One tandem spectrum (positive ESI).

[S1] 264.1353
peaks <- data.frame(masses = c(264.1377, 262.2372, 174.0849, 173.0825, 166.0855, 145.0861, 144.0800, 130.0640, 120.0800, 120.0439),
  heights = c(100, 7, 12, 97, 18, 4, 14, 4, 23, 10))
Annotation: Fragments with one fitting formula: 144.0800 C10H10N+, 120.0800 C8H10N+. Eluted at 470 s.

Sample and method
Source: Burkholderia
MS platform: impact
Time: 48 h
Medium: LB
Extract: ethyl acetate
Project: Burkholderia trimethoprim LB
